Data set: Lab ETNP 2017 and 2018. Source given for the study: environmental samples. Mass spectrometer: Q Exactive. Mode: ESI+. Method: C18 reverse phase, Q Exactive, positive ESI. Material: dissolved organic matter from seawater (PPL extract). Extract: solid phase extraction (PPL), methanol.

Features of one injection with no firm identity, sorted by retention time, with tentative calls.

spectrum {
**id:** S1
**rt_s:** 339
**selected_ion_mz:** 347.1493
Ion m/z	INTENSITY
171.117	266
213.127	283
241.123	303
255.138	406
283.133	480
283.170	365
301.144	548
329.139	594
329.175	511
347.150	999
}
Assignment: C19H23O6+; most likely C19H22O6 as [M+H]+. No structure assigned.
Structure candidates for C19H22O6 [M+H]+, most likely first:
- Gibberellic acid, C=C1CC23CC1(O)CCC2C12C=CC(O)C(C)(C(=O)O1)C2C3C(=O)O (8%)
- Ponalactone A, CC(C)C1OC(=O)C=C2C1=CC1OC(=O)C3(C)C(O)C4OC4C2(C)C13 (6%)
- something else (86%)
Peak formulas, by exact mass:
- 347.150 C19H23O6+ (precursor)
- 329.139 C19H21O5+ (loss of H2O)
- 301.144 C18H21O4+ (loss of CH2O2)
- 283.133 C18H19O3+ (loss of CH2O2 + H2O)
- 255.138 C17H19O2+ (loss of C2H4O4)
- 241.123 C16H17O2+
- 213.127 C15H17O+
- 171.117 C13H15+

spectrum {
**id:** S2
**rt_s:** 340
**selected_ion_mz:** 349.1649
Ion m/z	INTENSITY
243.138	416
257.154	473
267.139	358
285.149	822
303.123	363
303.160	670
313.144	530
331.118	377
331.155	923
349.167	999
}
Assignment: C19H25O6+; most likely C19H24O6 as [M+H]+. No structure assigned.
Peak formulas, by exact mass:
- 349.167 C19H25O6+ (precursor)
- 313.144 C19H21O4+ (loss of 2 H2O)
- 303.160 C18H23O4+ (loss of CH2O2)
- 303.123 C17H19O5+ (loss of C2H6O)
- 285.149 C18H21O3+ (loss of CH2O2 + H2O)
- 267.139 C18H19O2+ (loss of CH6O4)
- 257.154 C17H21O2+ (loss of C2H4O4)
- 243.138 C16H19O2+

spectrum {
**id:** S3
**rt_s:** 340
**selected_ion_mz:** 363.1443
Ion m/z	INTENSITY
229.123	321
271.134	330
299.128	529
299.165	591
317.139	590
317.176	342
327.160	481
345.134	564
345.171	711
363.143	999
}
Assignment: C19H23O7+; most likely C19H22O7 as [M+H]+. No structure assigned.
Peak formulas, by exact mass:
- 363.143 C19H23O7+ (precursor)
- 345.134 C19H21O6+ (loss of H2O)
- 317.139 C18H21O5+ (loss of CH2O2)
- 299.128 C18H19O4+ (loss of CH2O2 + H2O)
- 271.134 C17H19O3+ (loss of C2H4O4)
- 229.123 C15H17O2+

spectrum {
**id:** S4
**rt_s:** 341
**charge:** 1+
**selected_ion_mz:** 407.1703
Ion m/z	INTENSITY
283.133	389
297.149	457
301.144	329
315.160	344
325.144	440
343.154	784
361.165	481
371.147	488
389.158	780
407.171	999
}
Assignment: C21H27O8+; most likely C21H26O8 as [M+H]+. No structure assigned.
Peak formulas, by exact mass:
- 407.171 C21H27O8+ (precursor)
- 389.158 C21H25O7+ (loss of H2O)
- 361.165 C20H25O6+ (loss of CH2O2)
- 343.154 C20H23O5+ (loss of CH2O2 + H2O)
- 325.144 C20H21O4+ (loss of CH6O4)
- 315.160 C19H23O4+ (loss of C2H4O4)
- 301.144 C18H21O4+
- 297.149 C19H21O3+
- 283.133 C18H19O3+

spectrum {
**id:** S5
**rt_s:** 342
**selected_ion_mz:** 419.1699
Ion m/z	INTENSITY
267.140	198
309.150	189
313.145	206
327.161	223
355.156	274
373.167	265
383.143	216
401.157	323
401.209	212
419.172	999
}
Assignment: Ion formula C22H27O8+; adduct and structure open.

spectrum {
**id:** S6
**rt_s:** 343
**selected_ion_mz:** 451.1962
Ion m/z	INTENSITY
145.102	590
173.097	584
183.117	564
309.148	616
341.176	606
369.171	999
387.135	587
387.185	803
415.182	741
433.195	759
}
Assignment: C23H31O9+; most likely C23H30O9 as [M+H]+. No structure assigned. A better scan would help confirm this.
Peak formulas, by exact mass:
- 369.171 C22H25O5+ (loss of CH6O4)
- 309.148 C20H21O3+
- 183.117 C14H15+
- 173.097 C12H13O+
- 145.102 C11H13+

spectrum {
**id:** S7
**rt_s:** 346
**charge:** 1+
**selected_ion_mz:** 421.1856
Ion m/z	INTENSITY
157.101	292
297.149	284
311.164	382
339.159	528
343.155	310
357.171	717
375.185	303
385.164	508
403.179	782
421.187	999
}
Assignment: C22H29O8+; most likely C22H28O8 as [M+H]+. No structure assigned.
Peak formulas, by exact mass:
- 421.187 C22H29O8+ (precursor)
- 385.164 C22H25O6+ (loss of 2 H2O)
- 357.171 C21H25O5+ (loss of CH2O2 + H2O)
- 343.155 C20H23O5+ (loss of C2H6O3)
- 339.159 C21H23O4+ (loss of CH6O4)
- 311.164 C20H23O3+
- 297.149 C19H21O3+
- 157.101 C12H13+

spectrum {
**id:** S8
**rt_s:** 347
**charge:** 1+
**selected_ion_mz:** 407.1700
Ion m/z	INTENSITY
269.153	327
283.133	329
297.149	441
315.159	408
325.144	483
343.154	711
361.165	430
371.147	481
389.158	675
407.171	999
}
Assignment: C21H27O8+; most likely C21H26O8 as [M+H]+. No structure assigned.
Peak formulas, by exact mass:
- 407.171 C21H27O8+ (precursor)
- 361.165 C20H25O6+ (loss of CH2O2)
- 343.154 C20H23O5+ (loss of CH2O2 + H2O)
- 325.144 C20H21O4+ (loss of CH6O4)
- 315.159 C19H23O4+ (loss of C2H4O4)
- 297.149 C19H21O3+
- 283.133 C18H19O3+

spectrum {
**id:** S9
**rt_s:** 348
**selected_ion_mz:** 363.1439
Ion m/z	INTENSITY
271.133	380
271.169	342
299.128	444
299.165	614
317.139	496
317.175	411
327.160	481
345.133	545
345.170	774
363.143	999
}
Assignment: C19H23O7+; most likely C19H22O7 as [M+H]+. No structure assigned.
Peak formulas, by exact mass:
- 363.143 C19H23O7+ (precursor)
- 345.133 C19H21O6+ (loss of H2O)
- 317.139 C18H21O5+ (loss of CH2O2)
- 299.128 C18H19O4+ (loss of CH2O2 + H2O)
- 271.133 C17H19O3+ (loss of C2H4O4)

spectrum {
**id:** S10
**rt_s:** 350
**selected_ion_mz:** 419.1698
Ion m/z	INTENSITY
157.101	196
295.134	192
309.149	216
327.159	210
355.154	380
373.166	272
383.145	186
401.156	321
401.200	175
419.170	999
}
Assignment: Best ion formula, uncertain: C22H27O8+.
Peak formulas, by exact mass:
- 419.170 C22H27O8+ (precursor)
- 373.166 C21H25O6+ (loss of CH2O2)
- 355.154 C21H23O5+ (loss of CH2O2 + H2O)
- 327.159 C20H23O4+ (loss of C2H4O4)
- 309.149 C20H21O3+
- 295.134 C19H19O3+
- 157.101 C12H13+

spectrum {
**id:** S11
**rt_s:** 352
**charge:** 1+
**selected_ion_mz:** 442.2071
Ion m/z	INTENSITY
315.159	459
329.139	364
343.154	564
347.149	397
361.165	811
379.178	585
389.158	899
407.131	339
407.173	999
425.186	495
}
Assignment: C21H32NO9+; most likely C21H28O9 as [M+NH4]+. No structure assigned.
Peak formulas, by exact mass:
- 361.165 C20H25O6+ (loss of CH7NO3)
- 347.149 C19H23O6+ (loss of C2H9NO3)
- 343.154 C20H23O5+ (loss of CH9NO4)
- 329.139 C19H21O5+
- 315.159 C19H23O4+

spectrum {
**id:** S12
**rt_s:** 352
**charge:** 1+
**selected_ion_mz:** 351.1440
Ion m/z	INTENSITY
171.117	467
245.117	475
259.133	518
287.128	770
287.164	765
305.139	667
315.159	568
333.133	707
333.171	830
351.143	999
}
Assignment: C18H23O7+; most likely C18H22O7 as [M+H]+. No structure assigned.
Peak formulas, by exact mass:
- 351.143 C18H23O7+ (precursor)
- 333.133 C18H21O6+ (loss of H2O)
- 305.139 C17H21O5+ (loss of CH2O2)
- 287.128 C17H19O4+ (loss of CH2O2 + H2O)
- 259.133 C16H19O3+ (loss of C2H4O4)
- 245.117 C15H17O3+
- 171.117 C13H15+

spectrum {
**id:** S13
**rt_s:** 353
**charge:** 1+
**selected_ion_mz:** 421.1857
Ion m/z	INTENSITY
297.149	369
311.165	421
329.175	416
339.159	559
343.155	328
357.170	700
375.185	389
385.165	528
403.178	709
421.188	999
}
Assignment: C22H29O8+; most likely C22H28O8 as [M+H]+. No structure assigned.
Peak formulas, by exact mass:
- 421.188 C22H29O8+ (precursor)
- 385.165 C22H25O6+ (loss of 2 H2O)
- 357.170 C21H25O5+ (loss of CH2O2 + H2O)
- 343.155 C20H23O5+ (loss of C2H6O3)
- 339.159 C21H23O4+ (loss of CH6O4)
- 329.175 C20H25O4+ (loss of C2H4O4)
- 311.165 C20H23O3+
- 297.149 C19H21O3+

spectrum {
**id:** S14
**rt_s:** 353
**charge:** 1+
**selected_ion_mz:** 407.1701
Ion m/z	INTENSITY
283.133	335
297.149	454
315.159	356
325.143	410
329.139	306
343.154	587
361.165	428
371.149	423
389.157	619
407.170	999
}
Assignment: C21H27O8+; most likely C21H26O8 as [M+H]+. No structure assigned.
Peak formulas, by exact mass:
- 407.170 C21H27O8+ (precursor)
- 371.149 C21H23O6+ (loss of 2 H2O)
- 361.165 C20H25O6+ (loss of CH2O2)
- 343.154 C20H23O5+ (loss of CH2O2 + H2O)
- 329.139 C19H21O5+ (loss of C2H6O3)
- 325.143 C20H21O4+ (loss of CH6O4)
- 315.159 C19H23O4+ (loss of C2H4O4)
- 297.149 C19H21O3+
- 283.133 C18H19O3+

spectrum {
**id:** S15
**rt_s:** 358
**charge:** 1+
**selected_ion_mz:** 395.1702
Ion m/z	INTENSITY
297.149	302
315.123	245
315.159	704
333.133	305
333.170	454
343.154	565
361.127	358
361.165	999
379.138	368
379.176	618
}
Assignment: Best ion formula, uncertain: C20H27O8+.
Peak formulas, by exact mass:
- 333.170 C19H25O5+ (loss of CH2O3)
- 333.133 C18H21O6+ (loss of C2H6O2)
- 315.159 C19H23O4+ (loss of CH4O4)
- 315.123 C18H19O5+ (loss of C2H8O3)
- 297.149 C19H21O3+ (loss of CH6O5)
